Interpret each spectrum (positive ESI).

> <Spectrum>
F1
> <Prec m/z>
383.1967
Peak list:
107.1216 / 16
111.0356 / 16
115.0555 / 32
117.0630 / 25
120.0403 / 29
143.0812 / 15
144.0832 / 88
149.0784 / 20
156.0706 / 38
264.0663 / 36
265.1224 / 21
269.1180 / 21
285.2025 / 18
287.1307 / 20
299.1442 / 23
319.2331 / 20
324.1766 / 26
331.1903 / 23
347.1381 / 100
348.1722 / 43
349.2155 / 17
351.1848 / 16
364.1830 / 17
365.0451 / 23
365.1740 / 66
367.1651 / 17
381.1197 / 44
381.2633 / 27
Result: Ion formula probably C22H27N2O4+. Much of the strong signal is not assigned to this ion. Retention 15.5 min.

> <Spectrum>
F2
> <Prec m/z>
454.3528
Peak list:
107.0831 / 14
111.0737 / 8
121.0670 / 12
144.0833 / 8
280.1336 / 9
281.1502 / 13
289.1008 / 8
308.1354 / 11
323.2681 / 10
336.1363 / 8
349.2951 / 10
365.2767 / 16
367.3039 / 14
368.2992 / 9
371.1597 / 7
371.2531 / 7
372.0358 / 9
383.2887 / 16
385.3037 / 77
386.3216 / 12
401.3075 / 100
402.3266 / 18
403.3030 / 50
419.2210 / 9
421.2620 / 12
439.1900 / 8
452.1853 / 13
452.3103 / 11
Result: Ion formula probably C26H48NO5+. Much of the strong signal is not assigned to this ion. Retention 15.6 min.

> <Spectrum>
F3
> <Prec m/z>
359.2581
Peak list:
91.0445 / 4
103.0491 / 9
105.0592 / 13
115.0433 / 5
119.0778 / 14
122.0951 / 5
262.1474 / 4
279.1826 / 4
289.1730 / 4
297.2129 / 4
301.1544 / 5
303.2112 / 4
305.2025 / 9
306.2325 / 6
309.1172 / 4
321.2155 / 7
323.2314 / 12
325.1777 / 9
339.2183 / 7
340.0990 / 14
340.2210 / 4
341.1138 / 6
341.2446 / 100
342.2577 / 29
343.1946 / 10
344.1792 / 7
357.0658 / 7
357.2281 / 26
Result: Ion formula probably C23H35O3+. Retention 15.5 min.

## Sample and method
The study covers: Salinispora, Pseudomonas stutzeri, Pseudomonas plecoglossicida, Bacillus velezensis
Mass spectrometer: micrOTOF-Q II
Preparation in this study: Cultivation in A1 liquid medium, ethyl acetate extraction, LC-MS on micrOTOF-Q II.
Study design: Marine bacterial isolates were grown in A1 liquid medium and extracted with ethyl acetate for molecular networking. The runs cover different isolates plus a medium control.
Sample: medium: A1 liquid medium; material: culture extract; extract: ethyl acetate
Title: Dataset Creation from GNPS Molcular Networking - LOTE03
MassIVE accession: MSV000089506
